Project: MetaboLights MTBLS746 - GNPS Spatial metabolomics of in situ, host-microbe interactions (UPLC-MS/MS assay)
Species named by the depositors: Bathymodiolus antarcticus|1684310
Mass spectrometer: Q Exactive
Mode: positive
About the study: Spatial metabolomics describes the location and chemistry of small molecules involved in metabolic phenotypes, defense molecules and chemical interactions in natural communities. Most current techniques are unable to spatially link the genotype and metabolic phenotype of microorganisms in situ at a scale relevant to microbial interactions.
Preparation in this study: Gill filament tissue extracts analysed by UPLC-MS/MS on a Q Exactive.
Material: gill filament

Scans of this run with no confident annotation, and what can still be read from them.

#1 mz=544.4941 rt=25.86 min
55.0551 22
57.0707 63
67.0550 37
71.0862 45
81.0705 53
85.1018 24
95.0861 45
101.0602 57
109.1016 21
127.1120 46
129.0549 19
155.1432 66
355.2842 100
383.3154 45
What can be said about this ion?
Fragments with one fitting formula: 155.1432 C10H19O+, 129.0549 C6H9O3+, 127.1120 C8H15O+, 109.1016 C8H13+, 101.0602 C5H9O2+, 95.0861 C7H11+, 85.1018 C6H13+, 81.0705 C6H9+, 71.0862 C5H11+, 67.0550 C5H7+. No formula scored well. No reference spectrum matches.

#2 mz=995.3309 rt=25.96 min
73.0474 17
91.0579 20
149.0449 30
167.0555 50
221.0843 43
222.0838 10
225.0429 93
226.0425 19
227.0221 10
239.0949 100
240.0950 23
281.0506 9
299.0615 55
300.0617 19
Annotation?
Likely siloxane background ion. Estimated probability 0.95.

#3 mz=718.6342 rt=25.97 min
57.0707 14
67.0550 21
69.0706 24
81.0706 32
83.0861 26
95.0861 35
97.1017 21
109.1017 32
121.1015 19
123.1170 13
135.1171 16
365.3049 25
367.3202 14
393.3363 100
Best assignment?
Ion formula C45H84NO5+; adduct and structure open. Likely class: Glycerolipids. Estimated probability 0.99.
Assigned peaks: 135.1171 = C10H15+; 123.1170 = C9H15+; 121.1015 = C9H13+; 109.1017 = C8H13+; 97.1017 = C7H13+; 95.0861 = C7H11+; 83.0861 = C6H11+; 81.0706 = C6H9+; 69.0706 = C5H9+; 67.0550 = C5H7+; 57.0707 = C4H9+

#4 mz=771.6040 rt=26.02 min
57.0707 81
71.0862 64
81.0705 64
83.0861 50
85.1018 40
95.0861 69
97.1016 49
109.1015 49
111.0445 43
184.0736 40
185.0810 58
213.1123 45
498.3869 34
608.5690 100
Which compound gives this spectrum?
Fragments with one fitting formula: 111.0445 C6H7O2+, 109.1015 C8H13+, 97.1016 C7H13+, 95.0861 C7H11+, 85.1018 C6H13+, 83.0861 C6H11+, 81.0705 C6H9+, 71.0862 C5H11+. No formula scored well. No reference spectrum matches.

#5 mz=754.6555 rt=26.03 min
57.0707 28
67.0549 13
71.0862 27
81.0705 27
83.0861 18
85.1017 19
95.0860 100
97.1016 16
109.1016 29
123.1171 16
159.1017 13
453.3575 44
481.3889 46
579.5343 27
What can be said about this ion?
Ion formula probably C45H88NO7+.
Assigned peaks: 481.3889 = C29H53O5+; 159.1017 = C8H15O3+; 123.1171 = C9H15+; 109.1016 = C8H13+; 97.1016 = C7H13+; 95.0860 = C7H11+; 85.1017 = C6H13+; 83.0861 = C6H11+; 81.0705 = C6H9+; 71.0862 = C5H11+; 67.0549 = C5H7+; 57.0707 = C4H9+

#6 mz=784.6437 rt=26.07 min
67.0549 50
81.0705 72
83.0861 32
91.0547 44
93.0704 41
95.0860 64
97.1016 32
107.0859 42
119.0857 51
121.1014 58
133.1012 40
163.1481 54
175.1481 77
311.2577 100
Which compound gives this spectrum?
Fragments with one fitting formula: 133.1012 C10H13+, 121.1014 C9H13+, 119.0857 C9H11+, 107.0859 C8H11+, 97.1016 C7H13+, 95.0860 C7H11+, 93.0704 C7H9+, 91.0547 C7H7+, 83.0861 C6H11+, 81.0705 C6H9+, 67.0549 C5H7+. No formula scored well. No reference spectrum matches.

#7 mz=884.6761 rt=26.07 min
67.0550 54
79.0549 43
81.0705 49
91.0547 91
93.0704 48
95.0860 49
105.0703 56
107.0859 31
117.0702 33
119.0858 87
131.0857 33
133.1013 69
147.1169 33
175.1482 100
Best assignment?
Ion C57H90NO6+, likely [M+NH4]+ of C57H86O6; structure open. Likely class: Glycerolipids. Estimated probability 0.99.
Assigned peaks: 175.1482 = C13H19+; 147.1169 = C11H15+; 133.1013 = C10H13+; 131.0857 = C10H11+; 119.0858 = C9H11+; 117.0702 = C9H9+; 107.0859 = C8H11+; 105.0703 = C8H9+; 95.0860 = C7H11+; 93.0704 = C7H9+; 91.0547 = C7H7+; 81.0705 = C6H9+; 79.0549 = C6H7+; 67.0550 = C5H7+

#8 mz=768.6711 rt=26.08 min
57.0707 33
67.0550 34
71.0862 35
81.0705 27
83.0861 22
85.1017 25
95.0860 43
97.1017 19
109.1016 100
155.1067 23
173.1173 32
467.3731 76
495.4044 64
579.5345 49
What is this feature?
Ion formula probably C46H90NO7+.
Assigned peaks: 173.1173 = C9H17O3+; 155.1067 = C9H15O2+; 109.1016 = C8H13+; 97.1017 = C7H13+; 95.0860 = C7H11+; 85.1017 = C6H13+; 83.0861 = C6H11+; 81.0705 = C6H9+; 71.0862 = C5H11+; 67.0550 = C5H7+; 57.0707 = C4H9+

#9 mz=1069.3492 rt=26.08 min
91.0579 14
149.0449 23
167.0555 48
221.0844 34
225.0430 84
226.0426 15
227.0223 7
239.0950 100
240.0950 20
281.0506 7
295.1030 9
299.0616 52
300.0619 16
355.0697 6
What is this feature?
Likely siloxane background ion. Estimated probability 0.95.

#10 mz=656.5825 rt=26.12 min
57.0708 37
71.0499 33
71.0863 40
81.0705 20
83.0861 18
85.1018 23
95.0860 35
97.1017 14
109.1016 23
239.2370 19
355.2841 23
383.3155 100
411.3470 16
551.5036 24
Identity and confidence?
Ion formula C39H78NO6+; adduct and structure open. Estimated probability 1.00.
Assigned peaks: 551.5036 = C35H67O4+; 411.3470 = C25H47O4+; 239.2370 = C16H31O+; 109.1016 = C8H13+; 97.1017 = C7H13+; 95.0860 = C7H11+; 85.1018 = C6H13+; 83.0861 = C6H11+; 81.0705 = C6H9+; 71.0863 = C5H11+; 71.0499 = C4H7O+; 57.0708 = C4H9+

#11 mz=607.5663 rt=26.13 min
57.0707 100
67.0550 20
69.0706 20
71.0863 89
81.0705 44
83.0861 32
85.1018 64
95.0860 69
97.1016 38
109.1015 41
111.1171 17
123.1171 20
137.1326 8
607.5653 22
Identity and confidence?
Ion C39H75O4+, likely [M+H-H2O]+ of C39H76O5; structure open. Estimated probability 0.88.
Assigned peaks: 607.5653 = precursor; 137.1326 = C10H17+; 123.1171 = C9H15+; 111.1171 = C8H15+; 109.1015 = C8H13+; 97.1016 = C7H13+; 95.0860 = C7H11+; 85.1018 = C6H13+; 83.0861 = C6H11+; 81.0705 = C6H9+; 71.0863 = C5H11+; 69.0706 = C5H9+; 67.0550 = C5H7+; 57.0707 = C4H9+

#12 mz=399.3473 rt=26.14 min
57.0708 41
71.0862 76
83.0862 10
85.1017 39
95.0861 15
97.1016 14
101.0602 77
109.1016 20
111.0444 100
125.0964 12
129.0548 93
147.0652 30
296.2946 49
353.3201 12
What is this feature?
Ion C24H47O4+, likely [M+H]+ of C24H46O4; structure open. Likely class: Fatty Acyls. Estimated probability 0.96.
Ranked candidates for C24H46O4 [M+H]+: bis(7-methyloctyl) hexanedioate, CC(C)CCCCCCOC(=O)CCCCC(=O)OCCCCCCC(C)C: 0.16; dinonyl hexanedioate, CCCCCCCCCOC(=O)CCCCC(=O)OCCCCCCCCC: 0.03; other: 0.81
Assigned peaks: 147.0652 = C6H11O4+; 129.0548 = C6H9O3+; 125.0964 = C8H13O+; 111.0444 = C6H7O2+; 109.1016 = C8H13+; 101.0602 = C5H9O2+; 97.1016 = C7H13+; 95.0861 = C7H11+; 85.1017 = C6H13+; 83.0862 = C6H11+; 71.0862 = C5H11+; 57.0708 = C4H9+

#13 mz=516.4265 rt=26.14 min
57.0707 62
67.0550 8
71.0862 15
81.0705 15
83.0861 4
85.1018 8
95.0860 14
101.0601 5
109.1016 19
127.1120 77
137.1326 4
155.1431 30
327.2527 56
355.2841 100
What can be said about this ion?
Ion formula C29H58NO6+; adduct and structure open. Likely class: Glycerolipids. Estimated probability 1.00.
Assigned peaks: 155.1431 = C10H19O+; 137.1326 = C10H17+; 127.1120 = C8H15O+; 109.1016 = C8H13+; 101.0601 = C5H9O2+; 95.0860 = C7H11+; 85.1018 = C6H13+; 83.0861 = C6H11+; 81.0705 = C6H9+; 71.0862 = C5H11+; 67.0550 = C5H7+; 57.0707 = C4H9+

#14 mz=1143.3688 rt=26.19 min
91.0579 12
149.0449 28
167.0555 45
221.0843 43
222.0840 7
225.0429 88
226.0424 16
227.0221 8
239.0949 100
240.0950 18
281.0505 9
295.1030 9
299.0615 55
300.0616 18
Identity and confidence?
Likely siloxane background ion. Estimated probability 0.95.

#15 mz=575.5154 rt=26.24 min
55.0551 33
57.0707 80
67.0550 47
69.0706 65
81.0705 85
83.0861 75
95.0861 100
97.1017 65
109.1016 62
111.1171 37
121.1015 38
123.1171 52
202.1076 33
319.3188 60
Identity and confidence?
Fragments with one fitting formula: 123.1171 C9H15+, 121.1015 C9H13+, 111.1171 C8H15+, 109.1016 C8H13+, 97.1017 C7H13+, 95.0861 C7H11+, 83.0861 C6H11+, 81.0705 C6H9+, 69.0706 C5H9+, 67.0550 C5H7+. No formula scored well. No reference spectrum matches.

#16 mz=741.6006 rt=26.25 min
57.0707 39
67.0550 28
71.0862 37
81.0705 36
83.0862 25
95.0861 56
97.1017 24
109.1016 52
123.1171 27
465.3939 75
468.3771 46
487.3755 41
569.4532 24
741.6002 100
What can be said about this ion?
Ion formula probably C45H82NaO6+.
Assigned peaks: 741.6002 = precursor; 465.3939 = C27H54NaO4+; 123.1171 = C9H15+; 109.1016 = C8H13+; 97.1017 = C7H13+; 95.0861 = C7H11+; 83.0862 = C6H11+; 81.0705 = C6H9+; 71.0862 = C5H11+; 67.0550 = C5H7+; 57.0707 = C4H9+

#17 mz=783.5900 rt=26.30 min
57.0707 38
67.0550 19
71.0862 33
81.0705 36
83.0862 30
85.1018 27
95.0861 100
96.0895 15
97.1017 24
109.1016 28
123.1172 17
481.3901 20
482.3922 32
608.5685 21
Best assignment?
Ion formula probably C47H84KO6+.
Assigned peaks: 481.3901 = C29H53O5+; 123.1172 = C9H15+; 109.1016 = C8H13+; 97.1017 = C7H13+; 95.0861 = C7H11+; 85.1018 = C6H13+; 83.0862 = C6H11+; 81.0705 = C6H9+; 71.0862 = C5H11+; 67.0550 = C5H7+; 57.0707 = C4H9+

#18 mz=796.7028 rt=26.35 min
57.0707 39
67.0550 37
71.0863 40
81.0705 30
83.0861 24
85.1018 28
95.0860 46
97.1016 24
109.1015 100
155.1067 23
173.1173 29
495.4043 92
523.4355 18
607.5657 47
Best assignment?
Fragments with one fitting formula: 109.1015 C8H13+, 97.1016 C7H13+, 95.0860 C7H11+, 85.1018 C6H13+, 83.0861 C6H11+, 81.0705 C6H9+, 71.0863 C5H11+, 67.0550 C5H7+. No formula scored well. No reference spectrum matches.

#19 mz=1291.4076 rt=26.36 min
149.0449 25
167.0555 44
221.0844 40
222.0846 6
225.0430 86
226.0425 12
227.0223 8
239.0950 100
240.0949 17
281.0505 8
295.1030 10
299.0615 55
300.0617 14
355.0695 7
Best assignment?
Likely siloxane background ion. Estimated probability 0.95.

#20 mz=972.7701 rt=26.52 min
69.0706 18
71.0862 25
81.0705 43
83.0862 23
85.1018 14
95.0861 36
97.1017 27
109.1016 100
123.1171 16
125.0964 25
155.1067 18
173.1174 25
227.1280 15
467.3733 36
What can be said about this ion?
Fragments with one fitting formula: 125.0964 C8H13O+, 123.1171 C9H15+, 109.1016 C8H13+, 97.1017 C7H13+, 95.0861 C7H11+, 85.1018 C6H13+, 83.0862 C6H11+, 81.0705 C6H9+, 71.0862 C5H11+, 69.0706 C5H9+. No formula scored well. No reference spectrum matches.

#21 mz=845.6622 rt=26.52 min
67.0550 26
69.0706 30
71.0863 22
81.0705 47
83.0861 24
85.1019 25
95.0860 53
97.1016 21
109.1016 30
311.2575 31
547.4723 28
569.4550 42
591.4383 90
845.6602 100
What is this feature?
Fragments with one fitting formula: 109.1016 C8H13+, 97.1016 C7H13+, 95.0860 C7H11+, 85.1019 C6H13+, 83.0861 C6H11+, 81.0705 C6H9+, 71.0863 C5H11+, 69.0706 C5H9+, 67.0550 C5H7+. No formula scored well. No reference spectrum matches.

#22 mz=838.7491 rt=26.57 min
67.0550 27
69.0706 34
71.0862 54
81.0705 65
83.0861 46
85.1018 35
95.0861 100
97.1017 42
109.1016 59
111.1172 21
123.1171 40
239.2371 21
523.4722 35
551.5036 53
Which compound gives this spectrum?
Fragments with one fitting formula: 123.1171 C9H15+, 111.1172 C8H15+, 109.1016 C8H13+, 97.1017 C7H13+, 95.0861 C7H11+, 85.1018 C6H13+, 83.0861 C6H11+, 81.0705 C6H9+, 71.0862 C5H11+, 69.0706 C5H9+, 67.0550 C5H7+. No formula scored well. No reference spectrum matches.

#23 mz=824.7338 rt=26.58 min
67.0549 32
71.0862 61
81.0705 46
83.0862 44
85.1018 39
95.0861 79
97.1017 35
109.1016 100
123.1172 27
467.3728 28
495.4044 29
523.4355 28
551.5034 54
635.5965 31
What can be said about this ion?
Fragments with one fitting formula: 123.1172 C9H15+, 109.1016 C8H13+, 97.1017 C7H13+, 95.0861 C7H11+, 85.1018 C6H13+, 83.0862 C6H11+, 81.0705 C6H9+, 71.0862 C5H11+, 67.0549 C5H7+. No formula scored well. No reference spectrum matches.

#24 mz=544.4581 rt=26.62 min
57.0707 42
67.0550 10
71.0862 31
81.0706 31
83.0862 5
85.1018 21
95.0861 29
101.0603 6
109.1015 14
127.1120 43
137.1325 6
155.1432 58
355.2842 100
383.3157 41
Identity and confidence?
Ion formula C31H62NO6+; adduct and structure open. Estimated probability 1.00.
Assigned peaks: 383.3157 = C23H43O4+; 155.1432 = C10H19O+; 137.1325 = C10H17+; 127.1120 = C8H15O+; 109.1015 = C8H13+; 101.0603 = C5H9O2+; 95.0861 = C7H11+; 85.1018 = C6H13+; 83.0862 = C6H11+; 81.0706 = C6H9+; 71.0862 = C5H11+; 67.0550 = C5H7+; 57.0707 = C4H9+

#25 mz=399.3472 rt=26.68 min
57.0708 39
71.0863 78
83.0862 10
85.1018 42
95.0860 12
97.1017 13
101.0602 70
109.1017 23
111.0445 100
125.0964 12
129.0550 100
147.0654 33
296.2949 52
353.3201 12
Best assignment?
Ion C24H47O4+, likely [M+H]+ of C24H46O4; structure open. Likely class: Fatty Acyls. Estimated probability 0.96.
Ranked candidates for C24H46O4 [M+H]+: bis(7-methyloctyl) hexanedioate, CC(C)CCCCCCOC(=O)CCCCC(=O)OCCCCCCC(C)C: 0.16; dinonyl hexanedioate, CCCCCCCCCOC(=O)CCCCC(=O)OCCCCCCCCC: 0.03; other: 0.81
Assigned peaks: 147.0654 = C6H11O4+; 129.0550 = C6H9O3+; 125.0964 = C8H13O+; 111.0445 = C6H7O2+; 109.1017 = C8H13+; 101.0602 = C5H9O2+; 97.1017 = C7H13+; 95.0860 = C7H11+; 85.1018 = C6H13+; 83.0862 = C6H11+; 71.0863 = C5H11+; 57.0708 = C4H9+

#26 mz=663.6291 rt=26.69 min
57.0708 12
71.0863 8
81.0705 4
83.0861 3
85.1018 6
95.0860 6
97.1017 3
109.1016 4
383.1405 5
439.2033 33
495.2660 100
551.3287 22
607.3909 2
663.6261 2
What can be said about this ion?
Fragments with one fitting formula: 95.0860 C7H11+, 85.1018 C6H13+, 71.0863 C5H11+. No formula scored well. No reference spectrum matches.

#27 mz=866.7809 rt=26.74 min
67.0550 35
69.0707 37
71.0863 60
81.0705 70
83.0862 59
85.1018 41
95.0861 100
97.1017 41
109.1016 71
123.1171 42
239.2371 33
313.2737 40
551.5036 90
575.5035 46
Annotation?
Ion formula probably C53H104NO7+.
Assigned peaks: 551.5036 = C35H67O4+; 239.2371 = C16H31O+; 123.1171 = C9H15+; 109.1016 = C8H13+; 97.1017 = C7H13+; 95.0861 = C7H11+; 85.1018 = C6H13+; 83.0862 = C6H11+; 81.0705 = C6H9+; 71.0863 = C5H11+; 69.0707 = C5H9+; 67.0550 = C5H7+

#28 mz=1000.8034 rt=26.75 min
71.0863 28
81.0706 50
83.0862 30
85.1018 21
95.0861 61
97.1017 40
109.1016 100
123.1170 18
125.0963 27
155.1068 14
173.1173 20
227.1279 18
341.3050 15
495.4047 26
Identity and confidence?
Fragments with one fitting formula: 155.1068 C9H15O2+, 125.0963 C8H13O+, 123.1170 C9H15+, 109.1016 C8H13+, 97.1017 C7H13+, 95.0861 C7H11+, 85.1018 C6H13+, 83.0862 C6H11+, 81.0706 C6H9+, 71.0863 C5H11+. No formula scored well. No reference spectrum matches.

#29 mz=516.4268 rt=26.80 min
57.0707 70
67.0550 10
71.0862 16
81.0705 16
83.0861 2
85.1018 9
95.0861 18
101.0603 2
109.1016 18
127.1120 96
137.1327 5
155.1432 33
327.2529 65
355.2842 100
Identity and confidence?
Ion formula C29H58NO6+; adduct and structure open. Likely class: Glycerolipids. Estimated probability 1.00.
Assigned peaks: 155.1432 = C10H19O+; 137.1327 = C10H17+; 127.1120 = C8H15O+; 109.1016 = C8H13+; 95.0861 = C7H11+; 85.1018 = C6H13+; 81.0705 = C6H9+; 71.0862 = C5H11+; 67.0550 = C5H7+; 57.0707 = C4H9+
